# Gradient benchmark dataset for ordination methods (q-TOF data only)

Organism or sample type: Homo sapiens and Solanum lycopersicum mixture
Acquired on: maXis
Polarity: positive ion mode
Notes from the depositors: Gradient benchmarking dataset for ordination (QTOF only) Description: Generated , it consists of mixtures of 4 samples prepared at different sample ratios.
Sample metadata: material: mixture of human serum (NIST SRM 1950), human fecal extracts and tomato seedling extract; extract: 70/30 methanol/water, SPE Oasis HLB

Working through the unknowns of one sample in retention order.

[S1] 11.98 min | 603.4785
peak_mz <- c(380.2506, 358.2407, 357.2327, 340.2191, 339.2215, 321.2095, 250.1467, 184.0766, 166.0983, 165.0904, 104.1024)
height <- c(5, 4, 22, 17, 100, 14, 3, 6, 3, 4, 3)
Ion formula probably C36H68KO4+. Another ion of the same compound would help confirm this. Some main peaks are unassigned, so the spectrum may be mixed.

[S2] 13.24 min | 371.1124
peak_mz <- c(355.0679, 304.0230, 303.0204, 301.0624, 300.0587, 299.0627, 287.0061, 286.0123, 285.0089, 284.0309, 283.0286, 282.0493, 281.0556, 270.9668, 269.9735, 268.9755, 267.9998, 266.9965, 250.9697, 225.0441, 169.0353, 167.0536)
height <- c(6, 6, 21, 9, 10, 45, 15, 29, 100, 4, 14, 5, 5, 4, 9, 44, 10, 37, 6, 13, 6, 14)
Likely siloxane background ion.

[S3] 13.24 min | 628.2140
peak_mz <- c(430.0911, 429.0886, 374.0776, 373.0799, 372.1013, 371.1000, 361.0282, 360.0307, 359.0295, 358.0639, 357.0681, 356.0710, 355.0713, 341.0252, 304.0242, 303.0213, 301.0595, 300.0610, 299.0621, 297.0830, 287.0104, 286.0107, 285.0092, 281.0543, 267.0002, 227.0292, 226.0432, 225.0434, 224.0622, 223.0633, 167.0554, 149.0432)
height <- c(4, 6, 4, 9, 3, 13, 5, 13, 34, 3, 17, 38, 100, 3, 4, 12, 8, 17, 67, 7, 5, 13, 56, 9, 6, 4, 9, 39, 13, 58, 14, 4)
Likely siloxane background ion.

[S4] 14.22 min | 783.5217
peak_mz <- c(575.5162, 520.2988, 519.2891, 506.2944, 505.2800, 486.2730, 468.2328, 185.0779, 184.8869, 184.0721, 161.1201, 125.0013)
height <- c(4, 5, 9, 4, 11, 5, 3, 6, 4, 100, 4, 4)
A weak lead: PC 34:6;O, C42H72NO9P, [M+NH4]+. A better scan would help confirm this.
Annotated peaks: m/z 520.2988 C25H47NO8P+; m/z 184.0721 C5H15NO4P+; m/z 125.0013 C2H6O4P+

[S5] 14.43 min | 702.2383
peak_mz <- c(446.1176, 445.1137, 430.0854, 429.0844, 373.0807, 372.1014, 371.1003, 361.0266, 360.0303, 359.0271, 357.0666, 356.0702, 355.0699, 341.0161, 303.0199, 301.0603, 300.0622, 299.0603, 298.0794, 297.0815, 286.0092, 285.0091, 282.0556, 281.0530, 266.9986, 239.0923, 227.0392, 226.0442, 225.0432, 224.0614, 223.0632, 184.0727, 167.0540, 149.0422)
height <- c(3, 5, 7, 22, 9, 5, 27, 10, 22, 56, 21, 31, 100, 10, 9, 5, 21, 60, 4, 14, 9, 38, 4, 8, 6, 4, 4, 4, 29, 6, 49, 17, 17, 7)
Likely siloxane background ion.

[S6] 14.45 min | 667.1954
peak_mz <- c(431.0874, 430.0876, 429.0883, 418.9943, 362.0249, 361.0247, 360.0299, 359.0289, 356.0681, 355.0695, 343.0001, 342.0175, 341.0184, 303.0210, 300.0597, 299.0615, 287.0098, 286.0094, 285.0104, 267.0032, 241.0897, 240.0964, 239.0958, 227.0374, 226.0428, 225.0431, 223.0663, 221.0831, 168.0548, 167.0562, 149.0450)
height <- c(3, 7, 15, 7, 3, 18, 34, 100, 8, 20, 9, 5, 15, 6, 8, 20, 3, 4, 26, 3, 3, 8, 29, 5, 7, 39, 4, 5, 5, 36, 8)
Likely siloxane background ion.

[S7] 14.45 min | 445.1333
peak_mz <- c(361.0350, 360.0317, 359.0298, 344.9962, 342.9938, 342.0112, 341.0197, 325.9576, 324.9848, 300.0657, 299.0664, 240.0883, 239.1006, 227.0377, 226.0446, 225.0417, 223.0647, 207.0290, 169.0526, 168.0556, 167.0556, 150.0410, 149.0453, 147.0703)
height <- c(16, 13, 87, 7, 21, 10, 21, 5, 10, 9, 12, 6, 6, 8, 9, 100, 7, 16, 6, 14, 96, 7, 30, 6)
Likely siloxane background ion.

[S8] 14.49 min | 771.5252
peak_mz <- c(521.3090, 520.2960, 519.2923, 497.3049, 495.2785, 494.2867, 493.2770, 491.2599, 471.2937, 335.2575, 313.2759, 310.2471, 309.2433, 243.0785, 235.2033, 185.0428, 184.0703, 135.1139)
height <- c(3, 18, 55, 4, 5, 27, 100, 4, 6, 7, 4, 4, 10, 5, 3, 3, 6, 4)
Ion formula probably C44H77NaO7P+. Another ion of the same compound would help confirm this.

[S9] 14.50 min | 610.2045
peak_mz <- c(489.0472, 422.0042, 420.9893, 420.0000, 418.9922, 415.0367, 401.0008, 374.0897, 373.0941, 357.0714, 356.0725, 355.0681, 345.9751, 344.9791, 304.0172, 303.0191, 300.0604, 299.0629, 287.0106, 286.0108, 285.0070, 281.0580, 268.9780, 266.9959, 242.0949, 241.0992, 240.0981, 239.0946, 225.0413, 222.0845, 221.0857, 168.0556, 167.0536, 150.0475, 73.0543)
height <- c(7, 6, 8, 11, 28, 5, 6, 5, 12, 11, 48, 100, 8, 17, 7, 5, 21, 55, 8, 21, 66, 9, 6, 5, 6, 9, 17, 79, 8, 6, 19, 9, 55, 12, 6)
Likely siloxane background ion.

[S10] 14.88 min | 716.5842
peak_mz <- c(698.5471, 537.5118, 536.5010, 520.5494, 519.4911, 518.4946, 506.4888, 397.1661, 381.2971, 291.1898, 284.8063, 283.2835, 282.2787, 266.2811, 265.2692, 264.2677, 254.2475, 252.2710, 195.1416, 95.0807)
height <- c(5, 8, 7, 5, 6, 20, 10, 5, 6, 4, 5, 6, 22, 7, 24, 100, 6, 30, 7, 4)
Ion formula probably C44H78NO6+. Another ion of the same compound would help confirm this.
Annotated peaks: m/z 536.5010 C34H66NO3+; m/z 520.5494 C35H70NO+; m/z 519.4911 C38H63+; m/z 518.4946 C34H64NO2+; m/z 506.4888 C33H64NO2+; m/z 381.2971 C23H41O4+; m/z 282.2787 C18H36NO+; m/z 266.2811 C18H36N+; m/z 264.2677 C18H34N+; m/z 254.2475 C16H32NO+; m/z 252.2710 C17H34N+

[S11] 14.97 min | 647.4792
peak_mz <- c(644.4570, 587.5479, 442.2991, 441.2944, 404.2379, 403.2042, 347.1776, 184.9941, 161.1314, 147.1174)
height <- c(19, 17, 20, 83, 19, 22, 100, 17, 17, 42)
Ion formula probably C37H68NaO7+. A better scan would help confirm this.

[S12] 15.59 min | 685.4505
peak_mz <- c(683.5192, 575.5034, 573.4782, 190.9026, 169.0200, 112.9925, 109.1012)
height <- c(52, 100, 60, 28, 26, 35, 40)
Ion formula probably C37H66O9P+. A better scan would help confirm this.

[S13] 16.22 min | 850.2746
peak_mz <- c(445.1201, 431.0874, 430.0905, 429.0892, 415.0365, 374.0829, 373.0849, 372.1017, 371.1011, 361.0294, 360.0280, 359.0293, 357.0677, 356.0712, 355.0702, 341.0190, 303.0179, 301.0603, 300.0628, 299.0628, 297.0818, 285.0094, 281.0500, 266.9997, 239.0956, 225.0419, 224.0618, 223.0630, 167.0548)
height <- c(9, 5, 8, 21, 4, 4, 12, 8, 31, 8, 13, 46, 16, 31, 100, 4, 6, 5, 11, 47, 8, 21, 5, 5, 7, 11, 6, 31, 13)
Likely siloxane background ion.

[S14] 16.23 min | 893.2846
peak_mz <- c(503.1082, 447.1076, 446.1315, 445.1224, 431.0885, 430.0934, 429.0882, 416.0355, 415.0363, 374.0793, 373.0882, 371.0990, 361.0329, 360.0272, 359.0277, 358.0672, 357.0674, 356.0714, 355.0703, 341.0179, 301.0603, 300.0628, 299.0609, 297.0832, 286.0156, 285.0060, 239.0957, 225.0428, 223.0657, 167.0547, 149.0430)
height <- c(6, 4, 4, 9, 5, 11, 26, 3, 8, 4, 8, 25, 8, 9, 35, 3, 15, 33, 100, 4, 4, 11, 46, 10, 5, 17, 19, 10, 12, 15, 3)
Likely siloxane background ion.

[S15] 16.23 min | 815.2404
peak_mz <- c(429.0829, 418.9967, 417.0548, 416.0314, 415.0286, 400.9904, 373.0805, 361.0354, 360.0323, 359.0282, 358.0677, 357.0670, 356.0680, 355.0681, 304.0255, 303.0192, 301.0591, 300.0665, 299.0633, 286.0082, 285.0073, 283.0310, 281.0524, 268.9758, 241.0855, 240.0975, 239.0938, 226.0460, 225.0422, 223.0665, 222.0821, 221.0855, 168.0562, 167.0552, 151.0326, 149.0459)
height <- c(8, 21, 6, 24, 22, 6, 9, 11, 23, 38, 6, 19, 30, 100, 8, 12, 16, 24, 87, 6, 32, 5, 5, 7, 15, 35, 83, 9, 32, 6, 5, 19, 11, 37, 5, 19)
Likely siloxane background ion.
